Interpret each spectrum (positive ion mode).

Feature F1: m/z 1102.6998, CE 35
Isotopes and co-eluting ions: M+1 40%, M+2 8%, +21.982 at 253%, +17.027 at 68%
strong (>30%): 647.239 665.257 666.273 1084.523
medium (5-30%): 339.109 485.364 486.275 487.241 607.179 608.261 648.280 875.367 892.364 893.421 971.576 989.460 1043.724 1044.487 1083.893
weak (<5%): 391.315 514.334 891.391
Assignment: [M+H]+ of C60H92N8O11; a weak lead is Aureobasidin A, CCC(C)C1NC(=O)C2CCCN2C(=O)C(Cc2ccccc2)N(C)C(=O)C(Cc2ccccc2)NC(=O)C(C(C)C)N(C)C(=O)C(C(C)CC)OC(=O)C(C(C)(C)O)N(C)C(=O)C(CC(C)C)NC(=O)C(C(C)C)N(C)C1=O or something close to it. What was isolated is the M+1 isotope of that ion. RT = 2971 s

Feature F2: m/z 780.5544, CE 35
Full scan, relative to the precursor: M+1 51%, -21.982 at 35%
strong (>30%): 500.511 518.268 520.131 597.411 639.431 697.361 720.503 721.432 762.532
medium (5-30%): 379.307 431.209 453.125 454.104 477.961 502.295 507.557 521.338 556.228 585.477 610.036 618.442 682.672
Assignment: Tentative composition C42H80NNaO8P+. Another ion of the same compound would help confirm this. RT = 2970 s

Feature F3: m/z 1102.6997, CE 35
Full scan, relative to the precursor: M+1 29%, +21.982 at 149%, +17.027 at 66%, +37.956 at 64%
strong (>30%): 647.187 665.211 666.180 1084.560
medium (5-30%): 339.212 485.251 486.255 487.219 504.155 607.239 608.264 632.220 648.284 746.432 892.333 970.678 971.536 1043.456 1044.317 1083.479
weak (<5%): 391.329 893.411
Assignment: Tentative composition C60H93N8O11+. What was isolated is the M+1 isotope of that ion. RT = 2855 s

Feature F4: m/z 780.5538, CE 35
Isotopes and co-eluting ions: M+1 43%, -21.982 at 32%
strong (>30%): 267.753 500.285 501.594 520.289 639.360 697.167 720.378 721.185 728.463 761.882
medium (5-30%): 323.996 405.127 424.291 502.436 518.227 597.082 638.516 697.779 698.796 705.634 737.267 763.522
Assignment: Tentative composition C42H80NNaO8P+. Another ion of the same compound would help confirm this. Much of the strong signal is not assigned to this ion. RT = 2960 s

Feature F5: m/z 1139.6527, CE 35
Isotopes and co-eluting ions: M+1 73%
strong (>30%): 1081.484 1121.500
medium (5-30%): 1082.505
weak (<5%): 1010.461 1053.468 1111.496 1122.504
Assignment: Tentative composition C60H92KN8O11+. Another ion of the same compound would help confirm this. Much of the strong signal is not assigned to this ion. RT = 2973 s

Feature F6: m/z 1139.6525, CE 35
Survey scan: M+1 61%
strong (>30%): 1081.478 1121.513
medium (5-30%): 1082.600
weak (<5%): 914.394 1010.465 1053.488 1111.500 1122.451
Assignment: Tentative composition C60H92KN8O11+. Another ion of the same compound would help confirm this. Much of the strong signal is not assigned to this ion. RT = 2929 s

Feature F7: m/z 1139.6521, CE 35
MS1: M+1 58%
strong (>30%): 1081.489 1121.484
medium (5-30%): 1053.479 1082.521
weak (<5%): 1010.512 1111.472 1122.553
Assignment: Tentative composition C60H92KN8O11+. Another ion of the same compound would help confirm this. Much of the strong signal is not assigned to this ion. RT = 2969 s

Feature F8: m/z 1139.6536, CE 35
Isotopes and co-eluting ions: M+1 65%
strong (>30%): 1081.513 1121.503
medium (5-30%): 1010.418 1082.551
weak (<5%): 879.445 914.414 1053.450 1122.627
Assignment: Tentative composition C60H92KN8O11+. Another ion of the same compound would help confirm this. Much of the strong signal is not assigned to this ion. RT = 2971 s

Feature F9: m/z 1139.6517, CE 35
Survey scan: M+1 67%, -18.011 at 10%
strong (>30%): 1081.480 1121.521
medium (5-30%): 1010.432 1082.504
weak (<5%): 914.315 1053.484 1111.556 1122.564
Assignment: Tentative composition C60H92KN8O11+. Another ion of the same compound would help confirm this. Much of the strong signal is not assigned to this ion. RT = 2975 s

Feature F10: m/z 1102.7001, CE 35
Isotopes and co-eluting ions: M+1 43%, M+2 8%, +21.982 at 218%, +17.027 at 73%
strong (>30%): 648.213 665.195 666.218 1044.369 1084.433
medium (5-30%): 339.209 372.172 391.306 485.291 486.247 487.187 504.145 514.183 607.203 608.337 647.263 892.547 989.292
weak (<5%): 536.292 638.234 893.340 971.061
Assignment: [M+H]+ of C60H92N8O11; a weak lead is Aureobasidin A, CCC(C)C1NC(=O)C2CCCN2C(=O)C(Cc2ccccc2)N(C)C(=O)C(Cc2ccccc2)NC(=O)C(C(C)C)N(C)C(=O)C(C(C)CC)OC(=O)C(C(C)(C)O)N(C)C(=O)C(CC(C)C)NC(=O)C(C(C)C)N(C)C1=O or something close to it. What was isolated is the M+1 isotope of that ion. RT = 2925 s

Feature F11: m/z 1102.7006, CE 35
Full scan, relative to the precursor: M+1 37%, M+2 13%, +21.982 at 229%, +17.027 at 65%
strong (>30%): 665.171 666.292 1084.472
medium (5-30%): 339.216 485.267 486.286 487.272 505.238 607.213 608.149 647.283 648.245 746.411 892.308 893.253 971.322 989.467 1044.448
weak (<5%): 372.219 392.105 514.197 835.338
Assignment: [M+H]+ of C60H92N8O11; a weak lead is Aureobasidin A, CCC(C)C1NC(=O)C2CCCN2C(=O)C(Cc2ccccc2)N(C)C(=O)C(Cc2ccccc2)NC(=O)C(C(C)C)N(C)C(=O)C(C(C)CC)OC(=O)C(C(C)(C)O)N(C)C(=O)C(CC(C)C)NC(=O)C(C(C)C)N(C)C1=O or something close to it. What was isolated is the M+1 isotope of that ion. RT = 2975 s

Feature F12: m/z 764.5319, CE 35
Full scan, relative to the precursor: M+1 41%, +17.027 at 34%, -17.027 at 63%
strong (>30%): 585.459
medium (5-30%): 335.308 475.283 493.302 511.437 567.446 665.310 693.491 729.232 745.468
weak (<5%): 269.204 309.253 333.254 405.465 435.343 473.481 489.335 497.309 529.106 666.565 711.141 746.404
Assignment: Tentative composition C43H74NO10+. RT = 2866 s

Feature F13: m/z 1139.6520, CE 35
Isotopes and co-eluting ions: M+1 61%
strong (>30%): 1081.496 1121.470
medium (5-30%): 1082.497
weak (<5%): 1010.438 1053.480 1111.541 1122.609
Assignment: Tentative composition C60H92KN8O11+. Another ion of the same compound would help confirm this. Much of the strong signal is not assigned to this ion. RT = 2933 s

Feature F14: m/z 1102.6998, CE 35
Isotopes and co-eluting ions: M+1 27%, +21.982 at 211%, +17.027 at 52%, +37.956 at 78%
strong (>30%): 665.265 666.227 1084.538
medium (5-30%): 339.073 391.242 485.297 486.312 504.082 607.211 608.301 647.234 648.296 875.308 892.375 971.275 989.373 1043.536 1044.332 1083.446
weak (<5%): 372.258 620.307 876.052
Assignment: [M+H]+ of C60H92N8O11; a weak lead is Aureobasidin A, CCC(C)C1NC(=O)C2CCCN2C(=O)C(Cc2ccccc2)N(C)C(=O)C(Cc2ccccc2)NC(=O)C(C(C)C)N(C)C(=O)C(C(C)CC)OC(=O)C(C(C)(C)O)N(C)C(=O)C(CC(C)C)NC(=O)C(C(C)C)N(C)C1=O or something close to it. What was isolated is the M+1 isotope of that ion. RT = 2969 s

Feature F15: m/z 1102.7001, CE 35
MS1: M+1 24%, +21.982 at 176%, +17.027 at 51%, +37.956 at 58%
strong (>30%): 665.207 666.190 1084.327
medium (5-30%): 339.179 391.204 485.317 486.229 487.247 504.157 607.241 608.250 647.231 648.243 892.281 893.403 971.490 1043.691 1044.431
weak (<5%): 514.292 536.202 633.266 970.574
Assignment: Tentative composition C60H93N8O11+. What was isolated is the M+1 isotope of that ion. RT = 2928 s

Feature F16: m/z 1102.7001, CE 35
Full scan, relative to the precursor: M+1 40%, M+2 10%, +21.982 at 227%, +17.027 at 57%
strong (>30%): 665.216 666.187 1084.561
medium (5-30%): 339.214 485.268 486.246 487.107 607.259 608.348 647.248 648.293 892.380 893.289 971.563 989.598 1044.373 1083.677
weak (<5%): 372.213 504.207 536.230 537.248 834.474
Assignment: Tentative composition C60H93N8O11+. What was isolated is the M+1 isotope of that ion. RT = 2973 s

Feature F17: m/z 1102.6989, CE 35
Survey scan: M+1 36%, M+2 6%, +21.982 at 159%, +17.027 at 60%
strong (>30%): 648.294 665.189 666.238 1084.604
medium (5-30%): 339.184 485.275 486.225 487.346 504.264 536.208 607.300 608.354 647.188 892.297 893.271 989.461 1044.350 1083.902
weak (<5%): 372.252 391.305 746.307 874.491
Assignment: [M+H]+ of C60H92N8O11; a weak lead is Aureobasidin A, CCC(C)C1NC(=O)C2CCCN2C(=O)C(Cc2ccccc2)N(C)C(=O)C(Cc2ccccc2)NC(=O)C(C(C)C)N(C)C(=O)C(C(C)CC)OC(=O)C(C(C)(C)O)N(C)C(=O)C(CC(C)C)NC(=O)C(C(C)C)N(C)C1=O or something close to it. What was isolated is the M+1 isotope of that ion. RT = 2851 s

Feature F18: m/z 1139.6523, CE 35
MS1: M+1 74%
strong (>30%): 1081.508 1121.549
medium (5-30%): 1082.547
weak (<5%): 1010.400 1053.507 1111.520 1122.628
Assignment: Tentative composition C60H92KN8O11+. Another ion of the same compound would help confirm this. Much of the strong signal is not assigned to this ion. RT = 2931 s

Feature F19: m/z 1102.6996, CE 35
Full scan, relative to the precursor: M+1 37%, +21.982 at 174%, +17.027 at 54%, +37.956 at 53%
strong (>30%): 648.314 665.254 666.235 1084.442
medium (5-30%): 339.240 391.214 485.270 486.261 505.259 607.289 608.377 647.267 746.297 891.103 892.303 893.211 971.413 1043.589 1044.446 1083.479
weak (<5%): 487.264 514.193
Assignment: [M+H]+ of C60H92N8O11; a weak lead is Aureobasidin A, CCC(C)C1NC(=O)C2CCCN2C(=O)C(Cc2ccccc2)N(C)C(=O)C(Cc2ccccc2)NC(=O)C(C(C)C)N(C)C(=O)C(C(C)CC)OC(=O)C(C(C)(C)O)N(C)C(=O)C(CC(C)C)NC(=O)C(C(C)C)N(C)C1=O or something close to it. What was isolated is the M+1 isotope of that ion. RT = 2927 s

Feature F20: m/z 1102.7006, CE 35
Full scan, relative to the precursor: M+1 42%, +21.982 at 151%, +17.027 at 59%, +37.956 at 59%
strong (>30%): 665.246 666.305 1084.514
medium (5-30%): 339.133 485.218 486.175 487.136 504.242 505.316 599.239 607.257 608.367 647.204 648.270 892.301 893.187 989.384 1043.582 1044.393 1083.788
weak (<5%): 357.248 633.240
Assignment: [M+H]+ of C60H92N8O11; a weak lead is Aureobasidin A, CCC(C)C1NC(=O)C2CCCN2C(=O)C(Cc2ccccc2)N(C)C(=O)C(Cc2ccccc2)NC(=O)C(C(C)C)N(C)C(=O)C(C(C)CC)OC(=O)C(C(C)(C)O)N(C)C(=O)C(CC(C)C)NC(=O)C(C(C)C)N(C)C1=O or something close to it. What was isolated is the M+1 isotope of that ion. RT = 2857 s

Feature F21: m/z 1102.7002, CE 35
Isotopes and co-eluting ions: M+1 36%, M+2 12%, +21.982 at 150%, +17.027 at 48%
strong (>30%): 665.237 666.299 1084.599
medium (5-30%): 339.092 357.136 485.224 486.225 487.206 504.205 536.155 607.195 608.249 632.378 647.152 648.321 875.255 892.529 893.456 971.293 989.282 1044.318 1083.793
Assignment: [M+H]+ of C60H92N8O11; a weak lead is Aureobasidin A, CCC(C)C1NC(=O)C2CCCN2C(=O)C(Cc2ccccc2)N(C)C(=O)C(Cc2ccccc2)NC(=O)C(C(C)C)N(C)C(=O)C(C(C)CC)OC(=O)C(C(C)(C)O)N(C)C(=O)C(CC(C)C)NC(=O)C(C(C)C)N(C)C1=O or something close to it. What was isolated is the M+1 isotope of that ion. RT = 2930 s

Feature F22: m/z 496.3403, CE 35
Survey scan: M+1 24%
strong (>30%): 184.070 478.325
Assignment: Tentative composition C24H51NO7P+. RT = 2952 s

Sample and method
Species named by the depositors: Spinacia oleracea
Acquired on: LTQ-FT (Thermo Fisher Scientific)
This injection: treatment: no film; organism: Spinacia oleracea; tissue: leaf; cultivar: Nihon
